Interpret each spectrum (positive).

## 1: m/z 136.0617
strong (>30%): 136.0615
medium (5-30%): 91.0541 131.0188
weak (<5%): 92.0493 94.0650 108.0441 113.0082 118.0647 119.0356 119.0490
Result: Ion formula C5H6N5+; adduct and structure open. RT = 0.4 min

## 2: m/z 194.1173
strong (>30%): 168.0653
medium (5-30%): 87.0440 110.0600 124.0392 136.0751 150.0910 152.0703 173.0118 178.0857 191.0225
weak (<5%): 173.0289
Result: Ion formula probably C11H16NO2+. Some main peaks are unassigned, so the spectrum may be mixed. RT = 0.5 min

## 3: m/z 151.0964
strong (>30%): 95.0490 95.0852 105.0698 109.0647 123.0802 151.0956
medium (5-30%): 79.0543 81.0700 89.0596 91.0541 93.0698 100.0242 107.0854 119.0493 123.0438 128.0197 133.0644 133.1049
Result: Ion formula probably C6H15O4+. RT = 0.5 min

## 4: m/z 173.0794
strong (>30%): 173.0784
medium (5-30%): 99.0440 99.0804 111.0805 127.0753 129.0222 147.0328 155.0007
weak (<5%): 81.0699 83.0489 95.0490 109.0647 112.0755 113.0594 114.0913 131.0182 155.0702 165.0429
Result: Mass differences fit C2H4O2 to 113.0594. Low-mass fragments fit 155.0702 C8H11O3+, 127.0753 C7H11O2+, 113.0594 C6H9O2+, 112.0755 C6H10NO+, 111.0805 C7H11O+, 109.0647 C7H9O+, 99.0804 C6H11O+, 99.0440 C5H7O2+, 95.0490 C6H7O+, 83.0489 C5H7O+, 81.0699 C6H9+. RT = 0.5 min

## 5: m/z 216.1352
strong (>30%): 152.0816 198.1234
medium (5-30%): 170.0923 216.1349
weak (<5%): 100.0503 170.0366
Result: Mass differences fit C2H6O to 170.0923. Low-mass fragments fit 170.0923 C7H12N3O2+. RT = 0.5 min

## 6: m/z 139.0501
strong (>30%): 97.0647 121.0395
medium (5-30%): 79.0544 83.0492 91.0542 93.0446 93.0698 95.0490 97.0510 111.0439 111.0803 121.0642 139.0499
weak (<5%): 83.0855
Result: [M+H]+ of C6H6N2O2; best candidate, uncertain: Urocanic acid, O=C(O)C=Cc1cnc[nH]1. Estimated probability 0.65. RT = 0.5 min.
Possible structures for C6H6N2O2 [M+H]+ (probability): 0.65 Urocanic acid, O=C(O)C=Cc1cnc[nH]1; 0.35 none of these
Assigned peaks: 83.0492 C5H7O+ (loss of CN2O); 93.0446 C5H5N2+ (loss of CH2O2); 121.0395 C6H5N2O+ (loss of H2O); 139.0499 precursor

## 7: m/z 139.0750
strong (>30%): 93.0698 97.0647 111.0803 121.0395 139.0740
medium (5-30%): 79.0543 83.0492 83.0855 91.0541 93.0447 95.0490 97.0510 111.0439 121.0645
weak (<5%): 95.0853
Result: Ion formula C8H11O2+; adduct and structure open. Estimated probability 1.00. RT = 0.5 min.
Assigned peaks: 79.0543 C6H7+ (loss of C2H4O2); 83.0492 C5H7O+ (loss of C3H4O); 83.0855 C6H11+ (loss of C2O2); 91.0541 C7H7+ (loss of CH4O2); 93.0698 C7H9+ (loss of CH2O2); 95.0490 C6H7O+ (loss of C2H4O); 95.0853 C7H11+ (loss of CO2); 97.0647 C6H9O+ (loss of C2H2O); 111.0439 C6H7O2+ (loss of C2H4); 111.0803 C7H11O+ (loss of CO); 121.0645 C8H9O+ (loss of H2O); 139.0740 precursor

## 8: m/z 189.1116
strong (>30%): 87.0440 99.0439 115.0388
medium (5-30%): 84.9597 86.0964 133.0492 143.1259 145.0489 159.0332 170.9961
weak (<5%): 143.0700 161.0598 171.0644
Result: Ion C9H17O4+, likely [M+H]+ of C9H16O4; structure open. Estimated probability 0.78. RT = 0.5 min.
Possible structures for C9H16O4 [M+H]+ (probability): 0.18 Diethyl glutarate, CCOC(=O)CCCC(=O)OCC; 0.04 5-butoxy-5-oxopentanoic acid, CCCCOC(=O)CCCC(=O)O; 0.78 none of these
Assigned peaks: 87.0440 C4H7O2+; 99.0439 C5H7O2+ (loss of C4H10O2); 115.0388 C5H7O3+ (loss of C4H10O); 133.0492 C5H9O4+ (loss of C4H8); 143.0700 C7H11O3+ (loss of C2H6O); 145.0489 C6H9O4+ (loss of C3H8)

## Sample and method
Species named by the depositors: Homo sapiens
Mass spectrometer: Q Exactive
Study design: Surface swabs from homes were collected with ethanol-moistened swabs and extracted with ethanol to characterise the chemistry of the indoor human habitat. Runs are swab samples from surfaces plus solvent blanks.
Extract: ethanol
Setting: house
Material: surface swab
Study: Homechem LCMS data
Keywords: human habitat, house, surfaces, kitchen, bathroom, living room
